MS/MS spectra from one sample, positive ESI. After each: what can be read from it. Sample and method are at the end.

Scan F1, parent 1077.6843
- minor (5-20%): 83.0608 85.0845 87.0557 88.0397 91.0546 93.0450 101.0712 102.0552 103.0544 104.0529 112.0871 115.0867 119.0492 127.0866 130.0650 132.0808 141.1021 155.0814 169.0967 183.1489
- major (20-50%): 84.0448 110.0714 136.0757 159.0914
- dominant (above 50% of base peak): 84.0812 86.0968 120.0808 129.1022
Small ions: 159.0914 C10H11N2+, 132.0808 C9H10N+, 130.0650 C9H8N+, 120.0808 C8H10N+, 115.0867 C5H11N2O+, 103.0544 C8H7+, 102.0552 C4H8NO2+, 101.0712 C4H9N2O+, 93.0450 C5H5N2+, 91.0546 C7H7+, 88.0397 C3H6NO2+, 87.0557 C3H7N2O+, 86.0968 C5H12N+, 84.0812 C5H10N+, 84.0448 C4H6NO+, 83.0608 C4H7N2+. Possible markers: 159.0914 (tryptophan immonium), 120.0808 (phenylalanine immonium), 91.0546 (benzyl or tropylium). Formula: undetermined. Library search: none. It comes off at 151 s.

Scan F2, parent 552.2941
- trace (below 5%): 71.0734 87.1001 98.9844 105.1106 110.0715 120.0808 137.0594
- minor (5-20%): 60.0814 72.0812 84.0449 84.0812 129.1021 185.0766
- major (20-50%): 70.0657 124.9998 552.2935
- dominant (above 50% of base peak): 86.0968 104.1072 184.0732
Small ions: 104.1072 C5H14NO+, 86.0968 C5H12N+, 84.0812 C5H10N+, 84.0449 C4H6NO+, 72.0812 C4H10N+, 70.0657 C4H8N+, 60.0814 C3H10N+. Possible markers: 104.1072 (choline), 70.0657 (proline immonium). Formula: undetermined. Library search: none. It comes off at 151 s.

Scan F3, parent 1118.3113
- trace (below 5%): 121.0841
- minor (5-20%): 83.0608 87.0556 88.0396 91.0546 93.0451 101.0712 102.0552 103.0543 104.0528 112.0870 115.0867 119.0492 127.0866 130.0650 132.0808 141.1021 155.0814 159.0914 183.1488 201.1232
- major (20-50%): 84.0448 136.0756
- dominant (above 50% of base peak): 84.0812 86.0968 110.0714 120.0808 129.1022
Small ions: 159.0914 C10H11N2+, 132.0808 C9H10N+, 130.0650 C9H8N+, 120.0808 C8H10N+, 115.0867 C5H11N2O+, 112.0870 C5H10N3+, 103.0543 C8H7+, 102.0552 C4H8NO2+, 101.0712 C4H9N2O+, 93.0451 C5H5N2+, 91.0546 C7H7+, 88.0396 C3H6NO2+, 87.0556 C3H7N2O+, 86.0968 C5H12N+, 84.0812 C5H10N+, 84.0448 C4H6NO+, 83.0608 C4H7N2+. Possible markers: 159.0914 (tryptophan immonium), 120.0808 (phenylalanine immonium), 91.0546 (benzyl or tropylium). Formula: undetermined. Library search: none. It comes off at 152 s.

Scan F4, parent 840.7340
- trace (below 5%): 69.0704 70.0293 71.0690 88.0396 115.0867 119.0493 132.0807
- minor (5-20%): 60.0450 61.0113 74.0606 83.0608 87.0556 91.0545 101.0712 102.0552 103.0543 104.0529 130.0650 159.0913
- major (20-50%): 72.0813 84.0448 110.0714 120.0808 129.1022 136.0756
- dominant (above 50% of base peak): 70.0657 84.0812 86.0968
Small ions: 159.0913 C10H11N2+, 130.0650 C9H8N+, 120.0808 C8H10N+, 103.0543 C8H7+, 102.0552 C4H8NO2+, 101.0712 C4H9N2O+, 91.0545 C7H7+, 87.0556 C3H7N2O+, 86.0968 C5H12N+, 84.0812 C5H10N+, 84.0448 C4H6NO+, 83.0608 C4H7N2+, 74.0606 C3H8NO+, 72.0813 C4H10N+, 70.0657 C4H8N+, 60.0450 C2H6NO+. Possible markers: 120.0808 (phenylalanine immonium), 86.0968 (leucine or isoleucine immonium), 84.0812 (lysine or pipecolate immonium). Formula: undetermined. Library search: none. It comes off at 152 s.

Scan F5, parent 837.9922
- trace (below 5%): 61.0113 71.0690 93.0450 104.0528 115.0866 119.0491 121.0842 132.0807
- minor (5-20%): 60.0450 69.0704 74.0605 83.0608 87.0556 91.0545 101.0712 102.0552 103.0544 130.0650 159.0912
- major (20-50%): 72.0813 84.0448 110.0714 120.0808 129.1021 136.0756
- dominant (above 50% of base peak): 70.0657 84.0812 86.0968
Small ions: 159.0912 C10H11N2+, 130.0650 C9H8N+, 120.0808 C8H10N+, 110.0714 C5H8N3+, 103.0544 C8H7+, 102.0552 C4H8NO2+, 101.0712 C4H9N2O+, 91.0545 C7H7+, 87.0556 C3H7N2O+, 86.0968 C5H12N+, 84.0812 C5H10N+, 84.0448 C4H6NO+, 83.0608 C4H7N2+, 74.0605 C3H8NO+, 72.0813 C4H10N+, 70.0657 C4H8N+, 69.0704 C5H9+, 60.0450 C2H6NO+. Possible markers: 120.0808 (phenylalanine immonium), 110.0714 (histidine immonium), 86.0968 (leucine or isoleucine immonium). Formula: undetermined. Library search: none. It comes off at 153 s.

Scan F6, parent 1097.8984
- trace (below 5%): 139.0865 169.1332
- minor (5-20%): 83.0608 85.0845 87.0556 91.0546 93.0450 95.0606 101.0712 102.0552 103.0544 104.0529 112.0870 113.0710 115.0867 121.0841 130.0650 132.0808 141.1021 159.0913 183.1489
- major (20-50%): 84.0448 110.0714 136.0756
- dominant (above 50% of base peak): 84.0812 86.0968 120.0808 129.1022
Small ions: 159.0913 C10H11N2+, 132.0808 C9H10N+, 130.0650 C9H8N+, 120.0808 C8H10N+, 115.0867 C5H11N2O+, 113.0710 C5H9N2O+, 112.0870 C5H10N3+, 103.0544 C8H7+, 102.0552 C4H8NO2+, 101.0712 C4H9N2O+, 95.0606 C5H7N2+, 93.0450 C5H5N2+, 91.0546 C7H7+, 87.0556 C3H7N2O+, 86.0968 C5H12N+, 84.0812 C5H10N+, 84.0448 C4H6NO+, 83.0608 C4H7N2+. Possible markers: 120.0808 (phenylalanine immonium), 86.0968 (leucine or isoleucine immonium), 84.0812 (lysine or pipecolate immonium). Formula: undetermined. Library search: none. It comes off at 153 s.

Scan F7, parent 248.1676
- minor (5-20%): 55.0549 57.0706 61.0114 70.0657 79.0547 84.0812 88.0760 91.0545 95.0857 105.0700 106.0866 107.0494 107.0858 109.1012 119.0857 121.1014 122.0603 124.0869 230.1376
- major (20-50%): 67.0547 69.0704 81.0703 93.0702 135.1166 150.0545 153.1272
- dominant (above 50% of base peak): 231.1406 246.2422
The ion is C12H26NO2S+. This scan alone may not settle the call. It comes off at 154 s.
Peak formulas, by exact mass: 231.1406 = C12H23O2S+ (loss of NH3); 153.1272 = C10H17O+ (loss of C2H9NOS); 135.1166 = C10H15+ (loss of C2H11NO2S); 121.1014 = C9H13+ (loss of C3H13NO2S); 119.0857 = C9H11+ (loss of C3H15NO2S); 109.1012 = C8H13+ (loss of C4H13NO2S); 107.0858 = C8H11+ (loss of C4H15NO2S); 107.0494 = C7H7O+ (loss of C5H19NOS); 106.0866 = C4H12NO2+ (loss of C8H14S); 105.0700 = C8H9+ (loss of C4H17NO2S); 95.0857 = C7H11+ (loss of C5H15NO2S); 93.0702 = C7H9+ (loss of C5H17NO2S); 91.0545 = C7H7+ (loss of C5H19NO2S); 88.0760 = C4H10NO+ (loss of C8H16OS); 84.0812 = C5H10N+ (loss of C7H16O2S); 81.0703 = C6H9+ (loss of C6H17NO2S); 79.0547 = C6H7+ (loss of C6H19NO2S); 70.0657 = C4H8N+ (loss of C8H18O2S); 69.0704 = C5H9+ (loss of C7H17NO2S); 67.0547 = C5H7+ (loss of C7H19NO2S); 61.0114 = C2H5S+ (loss of C10H21NO2); 57.0706 = C4H9+ (loss of C8H17NO2S); 55.0549 = C4H7+ (loss of C8H19NO2S)
Possible structures (probability): NCCSCCCCCCCCCC(=O)O as [M+H]+ (in silico) 0.06; CCCCCCCC1CC(=O)OCCS1 as [M+NH4]+ (in silico) 0.04; none of these 0.90

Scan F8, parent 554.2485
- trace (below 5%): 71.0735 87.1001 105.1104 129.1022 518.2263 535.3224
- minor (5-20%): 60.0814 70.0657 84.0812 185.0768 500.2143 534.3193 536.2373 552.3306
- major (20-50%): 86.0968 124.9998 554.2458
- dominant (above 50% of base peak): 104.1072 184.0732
Small ions: 104.1072 C5H14NO+, 86.0968 C5H12N+, 84.0812 C5H10N+, 70.0657 C4H8N+, 60.0814 C3H10N+. Possible markers: 104.1072 (choline). Formula: undetermined. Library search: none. It comes off at 155 s.

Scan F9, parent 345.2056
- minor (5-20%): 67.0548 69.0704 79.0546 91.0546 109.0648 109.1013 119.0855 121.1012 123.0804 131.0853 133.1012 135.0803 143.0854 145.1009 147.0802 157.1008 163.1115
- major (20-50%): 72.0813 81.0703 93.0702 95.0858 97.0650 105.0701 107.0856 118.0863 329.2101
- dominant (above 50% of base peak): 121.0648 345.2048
Small ions: 157.1008 C12H13+, 145.1009 C11H13+, 143.0854 C11H11+, 133.1012 C10H13+, 131.0853 C10H11+, 121.1012 C9H13+, 119.0855 C9H11+, 118.0863 C5H12NO2+, 109.1013 C8H13+, 107.0856 C8H11+, 105.0701 C8H9+, 95.0858 C7H11+, 93.0702 C7H9+, 91.0546 C7H7+, 81.0703 C6H9+, 79.0546 C6H7+, 72.0813 C4H10N+, 69.0704 C5H9+, 67.0548 C5H7+. Possible markers: 91.0546 (benzyl or tropylium). Formula: undetermined. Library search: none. It comes off at 156 s.

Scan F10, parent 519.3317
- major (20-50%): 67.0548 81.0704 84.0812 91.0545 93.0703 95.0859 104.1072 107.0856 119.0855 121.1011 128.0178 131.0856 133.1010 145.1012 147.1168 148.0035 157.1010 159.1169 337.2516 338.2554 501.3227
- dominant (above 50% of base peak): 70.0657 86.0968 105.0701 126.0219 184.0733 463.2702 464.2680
Losses from the precursor: H2O to 501.3227, C4H8 to 463.2702. Small ions: 159.1169 C12H15+, 157.1010 C12H13+, 147.1168 C11H15+, 145.1012 C11H13+, 133.1010 C10H13+, 131.0856 C10H11+, 121.1011 C9H13+, 119.0855 C9H11+, 107.0856 C8H11+, 105.0701 C8H9+, 104.1072 C5H14NO+, 95.0859 C7H11+, 93.0703 C7H9+, 91.0545 C7H7+, 86.0968 C5H12N+, 84.0812 C5H10N+, 81.0704 C6H9+, 70.0657 C4H8N+, 67.0548 C5H7+. Possible markers: 104.1072 (choline), 91.0545 (benzyl or tropylium), 84.0812 (lysine or pipecolate immonium). Formula: undetermined. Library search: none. It comes off at 156 s.

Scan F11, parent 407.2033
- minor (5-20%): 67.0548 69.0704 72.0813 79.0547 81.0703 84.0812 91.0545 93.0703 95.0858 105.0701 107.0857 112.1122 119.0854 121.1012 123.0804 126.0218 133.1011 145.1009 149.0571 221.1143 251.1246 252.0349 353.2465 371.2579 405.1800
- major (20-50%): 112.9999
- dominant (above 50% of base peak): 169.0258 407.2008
Small ions: 145.1009 C11H13+, 133.1011 C10H13+, 121.1012 C9H13+, 119.0854 C9H11+, 112.1122 C7H14N+, 107.0857 C8H11+, 105.0701 C8H9+, 95.0858 C7H11+, 93.0703 C7H9+, 91.0545 C7H7+, 84.0812 C5H10N+, 81.0703 C6H9+, 79.0547 C6H7+, 72.0813 C4H10N+, 69.0704 C5H9+, 67.0548 C5H7+. Possible markers: 84.0812 (lysine or pipecolate immonium). Formula: undetermined. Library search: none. It comes off at 158 s.

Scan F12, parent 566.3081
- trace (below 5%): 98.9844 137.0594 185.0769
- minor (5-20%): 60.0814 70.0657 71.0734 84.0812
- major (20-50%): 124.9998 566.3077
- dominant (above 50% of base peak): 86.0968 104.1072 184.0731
Small ions: 104.1072 C5H14NO+, 86.0968 C5H12N+, 84.0812 C5H10N+, 70.0657 C4H8N+, 60.0814 C3H10N+. Possible markers: 104.1072 (choline). Candidate ion formulas, none certain: C31H45NNaO7+ 0.28. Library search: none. It comes off at 158 s.

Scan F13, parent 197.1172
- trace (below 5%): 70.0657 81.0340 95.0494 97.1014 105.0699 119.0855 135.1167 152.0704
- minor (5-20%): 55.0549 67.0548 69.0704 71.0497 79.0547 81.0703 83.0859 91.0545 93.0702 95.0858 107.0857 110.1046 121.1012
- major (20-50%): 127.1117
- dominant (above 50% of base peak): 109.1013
The ion is C11H17O3+. This scan alone may not settle the call. It comes off at 158 s.
Peak formulas, by exact mass: 135.1167 = C10H15+ (loss of CH2O3); 127.1117 = C8H15O+ (loss of C3H2O2); 121.1012 = C9H13+ (loss of C2H4O3); 109.1013 = C8H13+ (loss of C3H4O3); 107.0857 = C8H11+ (loss of C3H6O3); 95.0858 = C7H11+ (loss of C4H6O3); 93.0702 = C7H9+ (loss of C4H8O3); 91.0545 = C7H7+ (loss of C4H10O3); 83.0859 = C6H11+ (loss of C5H6O3); 81.0703 = C6H9+ (loss of C5H8O3); 79.0547 = C6H7+ (loss of C5H10O3); 71.0497 = C4H7O+ (loss of C7H10O2); 69.0704 = C5H9+ (loss of C6H8O3); 67.0548 = C5H7+ (loss of C6H10O3); 55.0549 = C4H7+ (loss of C7H10O3)

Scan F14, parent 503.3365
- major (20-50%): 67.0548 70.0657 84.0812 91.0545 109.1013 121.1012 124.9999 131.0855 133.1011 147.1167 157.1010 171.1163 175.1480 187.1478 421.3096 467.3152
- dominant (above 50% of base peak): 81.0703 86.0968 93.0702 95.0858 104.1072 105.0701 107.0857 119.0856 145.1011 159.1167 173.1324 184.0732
Losses from the precursor: 2 H2O to 467.3152. Small ions: 173.1324 C13H17+, 171.1163 C13H15+, 159.1167 C12H15+, 157.1010 C12H13+, 147.1167 C11H15+, 145.1011 C11H13+, 133.1011 C10H13+, 131.0855 C10H11+, 121.1012 C9H13+, 119.0856 C9H11+, 109.1013 C8H13+, 107.0857 C8H11+, 105.0701 C8H9+, 104.1072 C5H14NO+, 95.0858 C7H11+, 93.0702 C7H9+, 91.0545 C7H7+, 86.0968 C5H12N+, 84.0812 C5H10N+, 81.0703 C6H9+, 70.0657 C4H8N+, 67.0548 C5H7+. Possible markers: 104.1072 (choline), 91.0545 (benzyl or tropylium), 84.0812 (lysine or pipecolate immonium). Formula: undetermined. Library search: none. It comes off at 158 s.

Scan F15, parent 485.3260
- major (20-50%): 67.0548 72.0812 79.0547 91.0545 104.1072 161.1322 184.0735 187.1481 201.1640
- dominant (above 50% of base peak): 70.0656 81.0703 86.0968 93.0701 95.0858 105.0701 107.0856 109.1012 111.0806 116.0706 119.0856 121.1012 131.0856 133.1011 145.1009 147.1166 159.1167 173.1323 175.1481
Small ions: 173.1323 C13H17+, 161.1322 C12H17+, 159.1167 C12H15+, 147.1166 C11H15+, 145.1009 C11H13+, 133.1011 C10H13+, 131.0856 C10H11+, 121.1012 C9H13+, 119.0856 C9H11+, 116.0706 C5H10NO2+, 109.1012 C8H13+, 107.0856 C8H11+, 105.0701 C8H9+, 104.1072 C5H14NO+, 95.0858 C7H11+, 93.0701 C7H9+, 91.0545 C7H7+, 86.0968 C5H12N+, 81.0703 C6H9+, 79.0547 C6H7+, 72.0812 C4H10N+, 70.0656 C4H8N+, 67.0548 C5H7+. Possible markers: 104.1072 (choline), 91.0545 (benzyl or tropylium), 70.0656 (proline immonium). Candidate ion formulas, none certain: C31H41N4O+ 0.21. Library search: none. It comes off at 158 s.

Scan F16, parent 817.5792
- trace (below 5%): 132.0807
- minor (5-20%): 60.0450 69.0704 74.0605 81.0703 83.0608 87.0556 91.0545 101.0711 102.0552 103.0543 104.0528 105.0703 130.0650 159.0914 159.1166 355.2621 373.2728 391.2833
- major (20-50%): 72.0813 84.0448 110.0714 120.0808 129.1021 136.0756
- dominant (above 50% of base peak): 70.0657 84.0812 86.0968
Small ions: 159.1166 C12H15+, 159.0914 C10H11N2+, 130.0650 C9H8N+, 120.0808 C8H10N+, 110.0714 C5H8N3+, 105.0703 C8H9+, 103.0543 C8H7+, 102.0552 C4H8NO2+, 101.0711 C4H9N2O+, 91.0545 C7H7+, 87.0556 C3H7N2O+, 86.0968 C5H12N+, 84.0812 C5H10N+, 84.0448 C4H6NO+, 83.0608 C4H7N2+, 81.0703 C6H9+, 74.0605 C3H8NO+, 72.0813 C4H10N+, 70.0657 C4H8N+, 69.0704 C5H9+, 60.0450 C2H6NO+. Possible markers: 120.0808 (phenylalanine immonium), 110.0714 (histidine immonium), 84.0812 (lysine or pipecolate immonium). Formula: undetermined. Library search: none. It comes off at 159 s.

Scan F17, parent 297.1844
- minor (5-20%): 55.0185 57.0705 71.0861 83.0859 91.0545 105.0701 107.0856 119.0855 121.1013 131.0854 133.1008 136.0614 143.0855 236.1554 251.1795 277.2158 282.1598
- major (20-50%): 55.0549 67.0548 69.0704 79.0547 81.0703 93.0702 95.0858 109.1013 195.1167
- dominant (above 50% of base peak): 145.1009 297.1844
Losses from the precursor: CH2O2 to 251.1795. Small ions: 145.1009 C11H13+, 143.0855 C11H11+, 133.1008 C10H13+, 131.0854 C10H11+, 121.1013 C9H13+, 119.0855 C9H11+, 109.1013 C8H13+, 107.0856 C8H11+, 105.0701 C8H9+, 95.0858 C7H11+, 93.0702 C7H9+, 91.0545 C7H7+, 83.0859 C6H11+, 81.0703 C6H9+, 79.0547 C6H7+, 71.0861 C5H11+, 69.0704 C5H9+, 67.0548 C5H7+, 57.0705 C4H9+, 55.0549 C4H7+, 55.0185 C3H3O+. Possible markers: 91.0545 (benzyl or tropylium). Formula: undetermined. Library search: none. It comes off at 160 s.

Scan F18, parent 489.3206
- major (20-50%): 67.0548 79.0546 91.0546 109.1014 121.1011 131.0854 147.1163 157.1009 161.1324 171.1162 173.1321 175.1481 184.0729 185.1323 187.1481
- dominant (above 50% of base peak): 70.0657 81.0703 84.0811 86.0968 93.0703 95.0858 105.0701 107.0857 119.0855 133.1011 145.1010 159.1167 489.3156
Small ions: 173.1321 C13H17+, 161.1324 C12H17+, 159.1167 C12H15+, 157.1009 C12H13+, 147.1163 C11H15+, 145.1010 C11H13+, 133.1011 C10H13+, 131.0854 C10H11+, 121.1011 C9H13+, 119.0855 C9H11+, 109.1014 C8H13+, 107.0857 C8H11+, 105.0701 C8H9+, 95.0858 C7H11+, 93.0703 C7H9+, 91.0546 C7H7+, 86.0968 C5H12N+, 84.0811 C5H10N+, 81.0703 C6H9+, 79.0546 C6H7+, 70.0657 C4H8N+, 67.0548 C5H7+. Possible markers: 91.0546 (benzyl or tropylium), 84.0811 (lysine or pipecolate immonium), 70.0657 (proline immonium). Candidate ion formulas, none certain: C30H41N4O2+ 0.12. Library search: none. It comes off at 160 s.

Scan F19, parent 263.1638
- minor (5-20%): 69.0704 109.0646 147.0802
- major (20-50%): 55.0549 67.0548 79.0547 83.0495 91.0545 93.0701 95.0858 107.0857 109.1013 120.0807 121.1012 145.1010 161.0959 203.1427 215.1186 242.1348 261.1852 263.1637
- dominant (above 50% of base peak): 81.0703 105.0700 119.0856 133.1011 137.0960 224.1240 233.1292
Losses from the precursor: C2H4O2 to 203.1427. Small ions: 145.1010 C11H13+, 133.1011 C10H13+, 121.1012 C9H13+, 119.0856 C9H11+, 109.1013 C8H13+, 107.0857 C8H11+, 105.0700 C8H9+, 95.0858 C7H11+, 93.0701 C7H9+, 91.0545 C7H7+, 83.0495 C5H7O+, 81.0703 C6H9+, 79.0547 C6H7+, 69.0704 C5H9+, 67.0548 C5H7+, 55.0549 C4H7+. Possible markers: 91.0545 (benzyl or tropylium). Formula: undetermined. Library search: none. It comes off at 161 s.

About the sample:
Organism: Mus musculus
Mass spectrometer: Q Exactive Plus
Strain: C3H/HeJ
Material: liver
Treatment: infected, vehicle (water)
Time: 17 days after infection
Method: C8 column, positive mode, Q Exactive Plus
Health: acute Chagas disease
Project: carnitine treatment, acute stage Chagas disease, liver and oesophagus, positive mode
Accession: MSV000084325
